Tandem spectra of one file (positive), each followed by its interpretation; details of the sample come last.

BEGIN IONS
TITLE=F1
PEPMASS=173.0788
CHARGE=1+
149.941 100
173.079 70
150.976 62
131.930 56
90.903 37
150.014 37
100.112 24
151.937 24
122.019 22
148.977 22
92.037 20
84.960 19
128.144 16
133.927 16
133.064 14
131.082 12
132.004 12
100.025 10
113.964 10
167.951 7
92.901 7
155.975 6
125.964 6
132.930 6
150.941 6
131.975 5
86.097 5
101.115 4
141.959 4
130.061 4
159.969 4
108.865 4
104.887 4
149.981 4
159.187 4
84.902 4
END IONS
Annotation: Tentative composition C6H14NaO4+. The call may need more than this one scan. Some main peaks are unassigned, so the spectrum may be mixed. Observed at 8.3 min.

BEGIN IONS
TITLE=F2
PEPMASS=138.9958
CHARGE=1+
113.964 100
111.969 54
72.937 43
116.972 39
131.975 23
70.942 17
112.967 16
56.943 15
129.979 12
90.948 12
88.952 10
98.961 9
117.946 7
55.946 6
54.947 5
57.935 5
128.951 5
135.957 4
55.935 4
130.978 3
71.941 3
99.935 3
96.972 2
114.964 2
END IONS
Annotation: Reads as inorganic or metal-containing ion. Observed at 8.3 min.

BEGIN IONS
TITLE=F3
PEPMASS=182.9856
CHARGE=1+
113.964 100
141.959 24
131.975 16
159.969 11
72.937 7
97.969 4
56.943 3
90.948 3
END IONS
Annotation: Reads as inorganic or metal-containing ion. Observed at 8.3 min.

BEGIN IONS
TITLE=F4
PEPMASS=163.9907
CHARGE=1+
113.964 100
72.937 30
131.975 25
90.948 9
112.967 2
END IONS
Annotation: Reads as inorganic or metal-containing ion. Observed at 8.3 min.

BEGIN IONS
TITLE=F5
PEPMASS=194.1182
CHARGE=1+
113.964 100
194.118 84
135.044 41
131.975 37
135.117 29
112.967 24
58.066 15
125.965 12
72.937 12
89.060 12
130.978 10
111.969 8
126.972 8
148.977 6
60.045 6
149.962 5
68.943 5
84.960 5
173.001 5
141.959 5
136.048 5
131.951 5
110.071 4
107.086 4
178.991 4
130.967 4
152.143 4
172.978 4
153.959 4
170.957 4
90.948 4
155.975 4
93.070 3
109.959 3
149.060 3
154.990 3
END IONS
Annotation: Tentative composition C11H16NO2+. Observed at 8.3 min.

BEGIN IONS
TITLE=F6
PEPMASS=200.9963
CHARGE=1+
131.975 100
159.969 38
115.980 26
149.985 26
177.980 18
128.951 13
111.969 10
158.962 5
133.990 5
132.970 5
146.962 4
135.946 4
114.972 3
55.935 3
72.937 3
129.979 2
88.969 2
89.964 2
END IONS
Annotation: Reads as inorganic or metal-containing ion. Observed at 8.3 min.

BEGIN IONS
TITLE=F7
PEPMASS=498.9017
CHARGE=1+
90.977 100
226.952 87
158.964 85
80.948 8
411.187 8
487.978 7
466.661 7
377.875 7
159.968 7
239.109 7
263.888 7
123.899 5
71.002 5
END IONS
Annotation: Reads as salt cluster ion (C7H3O10F6Na6+). Observed at 8.3 min.

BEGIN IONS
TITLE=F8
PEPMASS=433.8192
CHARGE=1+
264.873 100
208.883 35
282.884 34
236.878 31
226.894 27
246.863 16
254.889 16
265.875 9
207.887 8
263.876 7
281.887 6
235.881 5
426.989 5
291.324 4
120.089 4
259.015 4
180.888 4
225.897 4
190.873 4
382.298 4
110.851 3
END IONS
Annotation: Reads as inorganic or metal-containing ion. Observed at 8.4 min.

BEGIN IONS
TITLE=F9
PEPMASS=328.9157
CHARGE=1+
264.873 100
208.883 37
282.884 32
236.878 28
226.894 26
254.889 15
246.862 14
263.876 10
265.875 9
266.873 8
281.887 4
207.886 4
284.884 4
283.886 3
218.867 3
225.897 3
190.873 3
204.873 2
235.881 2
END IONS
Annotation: Reads as inorganic or metal-containing ion. Observed at 8.3 min.

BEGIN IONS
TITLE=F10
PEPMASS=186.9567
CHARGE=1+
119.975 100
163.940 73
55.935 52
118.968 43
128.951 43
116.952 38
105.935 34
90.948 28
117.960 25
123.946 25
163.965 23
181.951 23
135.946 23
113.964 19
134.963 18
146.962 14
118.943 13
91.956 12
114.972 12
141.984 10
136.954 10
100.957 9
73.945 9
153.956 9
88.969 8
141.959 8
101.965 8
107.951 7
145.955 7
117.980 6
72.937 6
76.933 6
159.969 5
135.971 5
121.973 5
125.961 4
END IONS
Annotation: Reads as inorganic or metal-containing ion. Observed at 8.4 min.

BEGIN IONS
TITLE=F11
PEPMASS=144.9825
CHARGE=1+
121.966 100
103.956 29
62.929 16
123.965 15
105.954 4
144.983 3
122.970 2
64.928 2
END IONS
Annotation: Reads as inorganic or metal-containing ion. Observed at 8.4 min.

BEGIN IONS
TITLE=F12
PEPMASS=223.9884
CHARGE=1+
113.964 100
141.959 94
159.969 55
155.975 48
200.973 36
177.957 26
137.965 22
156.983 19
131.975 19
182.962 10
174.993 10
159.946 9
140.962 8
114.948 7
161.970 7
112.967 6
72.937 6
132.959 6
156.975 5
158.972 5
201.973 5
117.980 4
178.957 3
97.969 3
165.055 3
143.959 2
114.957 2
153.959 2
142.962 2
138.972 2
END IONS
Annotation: Reads as inorganic or metal-containing ion. Observed at 8.3 min.

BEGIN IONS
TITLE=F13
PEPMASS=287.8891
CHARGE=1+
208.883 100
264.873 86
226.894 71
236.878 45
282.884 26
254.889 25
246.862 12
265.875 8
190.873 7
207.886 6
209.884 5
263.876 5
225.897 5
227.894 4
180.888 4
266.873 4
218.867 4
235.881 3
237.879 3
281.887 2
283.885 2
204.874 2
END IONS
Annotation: Reads as inorganic or metal-containing ion. Observed at 8.3 min.

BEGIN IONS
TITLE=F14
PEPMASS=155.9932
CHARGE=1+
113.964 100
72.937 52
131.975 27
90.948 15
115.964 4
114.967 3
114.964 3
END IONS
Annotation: Reads as inorganic or metal-containing ion. Observed at 8.4 min.

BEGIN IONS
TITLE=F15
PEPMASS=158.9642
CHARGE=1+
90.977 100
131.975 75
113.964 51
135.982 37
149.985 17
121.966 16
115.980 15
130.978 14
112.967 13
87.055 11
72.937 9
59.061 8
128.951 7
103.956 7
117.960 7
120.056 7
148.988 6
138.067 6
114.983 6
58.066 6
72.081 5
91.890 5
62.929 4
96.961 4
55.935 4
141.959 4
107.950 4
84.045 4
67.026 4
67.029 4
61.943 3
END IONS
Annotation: Reads as inorganic or metal-containing ion. Observed at 8.3 min.

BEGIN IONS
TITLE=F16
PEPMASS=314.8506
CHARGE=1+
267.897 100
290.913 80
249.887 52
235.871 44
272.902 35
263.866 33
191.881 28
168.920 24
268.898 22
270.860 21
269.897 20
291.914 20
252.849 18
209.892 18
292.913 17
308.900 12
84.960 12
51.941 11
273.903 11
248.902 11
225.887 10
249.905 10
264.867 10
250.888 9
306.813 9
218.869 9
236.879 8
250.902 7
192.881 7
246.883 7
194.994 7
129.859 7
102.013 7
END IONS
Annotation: Reads as inorganic or metal-containing ion. Observed at 8.3 min.

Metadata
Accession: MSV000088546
